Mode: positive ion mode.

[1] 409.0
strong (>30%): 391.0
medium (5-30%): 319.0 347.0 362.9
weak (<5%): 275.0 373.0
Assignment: Reads as inorganic or metal-containing ion. A better scan would help confirm this. (p = 0.78). tR 9.8 min. Collision energy 35.

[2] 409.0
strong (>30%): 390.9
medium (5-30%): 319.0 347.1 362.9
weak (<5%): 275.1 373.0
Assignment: Reads as inorganic or metal-containing ion. (p = 0.80). tR 9.3 min. Collision energy 35.

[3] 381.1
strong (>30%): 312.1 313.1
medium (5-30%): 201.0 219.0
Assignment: Reads as inorganic or metal-containing ion. A better scan would help confirm this. (p = 0.78). tR 6.8 min. Collision energy 35.

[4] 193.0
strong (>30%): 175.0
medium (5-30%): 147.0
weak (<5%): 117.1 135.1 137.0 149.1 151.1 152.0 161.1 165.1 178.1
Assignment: Ion formula C6H9O7+; adduct and structure open. A better scan would help confirm this. tR 10.0 min. Collision energy 35.

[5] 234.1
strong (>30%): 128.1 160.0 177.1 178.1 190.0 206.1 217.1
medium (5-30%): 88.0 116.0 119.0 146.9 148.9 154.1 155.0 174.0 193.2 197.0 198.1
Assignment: Best ion formula, uncertain: C8H12NO7+. Another ion of the same compound would help confirm this. tR 10.1 min. Collision energy 35.

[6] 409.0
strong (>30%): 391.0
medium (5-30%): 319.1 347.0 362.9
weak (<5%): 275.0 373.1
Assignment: Reads as inorganic or metal-containing ion. A better scan would help confirm this. (p = 0.78). tR 9.9 min. Collision energy 35.

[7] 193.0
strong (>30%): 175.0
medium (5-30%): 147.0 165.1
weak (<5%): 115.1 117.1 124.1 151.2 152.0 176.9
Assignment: Ion formula C6H9O7+; adduct and structure open. A better scan would help confirm this. tR 10.0 min. Collision energy 35.

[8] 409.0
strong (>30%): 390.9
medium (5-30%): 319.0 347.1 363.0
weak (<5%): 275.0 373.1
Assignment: Reads as inorganic or metal-containing ion. A better scan would help confirm this. (p = 0.78). tR 9.3 min. Collision energy 35.

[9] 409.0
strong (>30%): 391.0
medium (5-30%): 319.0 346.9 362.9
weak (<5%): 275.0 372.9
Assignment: Reads as inorganic or metal-containing ion. A better scan would help confirm this. (p = 0.78). tR 9.8 min. Collision energy 35.

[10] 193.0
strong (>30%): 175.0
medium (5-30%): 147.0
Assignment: Best ion formula, uncertain: C6H9O7+. Another ion of the same compound would help confirm this. tR 10.1 min. Collision energy 35.

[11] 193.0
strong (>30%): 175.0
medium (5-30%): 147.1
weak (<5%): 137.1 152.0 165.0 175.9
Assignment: Best ion formula, uncertain: C6H9O7+. tR 9.4 min. Collision energy 35.

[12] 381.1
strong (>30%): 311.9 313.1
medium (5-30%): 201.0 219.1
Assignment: Reads as inorganic or metal-containing ion. A better scan would help confirm this. (p = 0.78). tR 6.8 min. Collision energy 35.

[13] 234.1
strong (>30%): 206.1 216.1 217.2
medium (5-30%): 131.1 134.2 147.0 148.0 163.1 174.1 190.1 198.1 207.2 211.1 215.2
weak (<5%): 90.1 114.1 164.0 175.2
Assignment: Best ion formula, uncertain: C8H12NO7+. Another ion of the same compound would help confirm this. tR 10.0 min. Collision energy 35.

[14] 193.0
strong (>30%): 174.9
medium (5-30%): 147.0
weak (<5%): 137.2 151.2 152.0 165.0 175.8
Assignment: Reads as inorganic or metal-containing ion. A better scan would help confirm this. (p = 0.78). tR 9.5 min. Collision energy 35.

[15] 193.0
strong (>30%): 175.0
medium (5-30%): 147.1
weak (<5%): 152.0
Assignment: Best ion formula, uncertain: C6H9O7+. Another ion of the same compound would help confirm this. tR 10.0 min. Collision energy 35.

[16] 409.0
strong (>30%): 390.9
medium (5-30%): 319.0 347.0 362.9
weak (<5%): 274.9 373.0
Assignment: Reads as inorganic or metal-containing ion. (p = 0.80). tR 9.7 min. Collision energy 35.

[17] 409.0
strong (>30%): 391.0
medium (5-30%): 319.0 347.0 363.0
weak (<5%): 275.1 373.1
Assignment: Reads as inorganic or metal-containing ion. A better scan would help confirm this. (p = 0.78). tR 10.0 min. Collision energy 35.

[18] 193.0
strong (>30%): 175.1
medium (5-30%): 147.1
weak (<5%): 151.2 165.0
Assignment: Best ion formula, uncertain: C6H9O7+. Another ion of the same compound would help confirm this. tR 10.0 min. Collision energy 35.

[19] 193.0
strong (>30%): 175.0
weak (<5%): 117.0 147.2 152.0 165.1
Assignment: Reads as inorganic or metal-containing ion. A better scan would help confirm this. (p = 0.78). tR 9.5 min. Collision energy 35.

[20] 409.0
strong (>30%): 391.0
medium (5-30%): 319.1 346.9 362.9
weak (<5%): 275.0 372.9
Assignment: Reads as inorganic or metal-containing ion. A better scan would help confirm this. (p = 0.78). tR 9.6 min. Collision energy 35.

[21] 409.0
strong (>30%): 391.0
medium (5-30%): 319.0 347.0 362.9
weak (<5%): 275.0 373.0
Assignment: Reads as inorganic or metal-containing ion. A better scan would help confirm this. (p = 0.78). tR 9.3 min. Collision energy 35.

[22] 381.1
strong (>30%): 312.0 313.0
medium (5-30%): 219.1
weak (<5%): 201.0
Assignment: Reads as inorganic or metal-containing ion. A better scan would help confirm this. (p = 0.78). tR 6.9 min. Collision energy 35.

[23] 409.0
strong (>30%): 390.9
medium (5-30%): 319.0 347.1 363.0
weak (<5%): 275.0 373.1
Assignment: Reads as inorganic or metal-containing ion. A better scan would help confirm this. (p = 0.78). tR 10.0 min. Collision energy 35.

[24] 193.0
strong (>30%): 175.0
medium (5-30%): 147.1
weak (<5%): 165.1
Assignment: Ion formula C6H9O7+; adduct and structure open. A better scan would help confirm this. tR 10.1 min. Collision energy 35.

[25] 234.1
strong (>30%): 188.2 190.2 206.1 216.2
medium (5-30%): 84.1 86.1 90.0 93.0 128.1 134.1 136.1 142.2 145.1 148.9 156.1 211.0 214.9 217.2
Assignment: Best ion formula, uncertain: C8H12NO7+. Another ion of the same compound would help confirm this. tR 10.0 min. Collision energy 35.

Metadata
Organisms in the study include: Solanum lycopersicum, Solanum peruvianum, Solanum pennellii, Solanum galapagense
MS platform: LTQ-FT (Thermo Fisher Scientific)
Sample: organism: Solanum peruvianum; tissue: fruit; cultivar: LA3858
Dataset: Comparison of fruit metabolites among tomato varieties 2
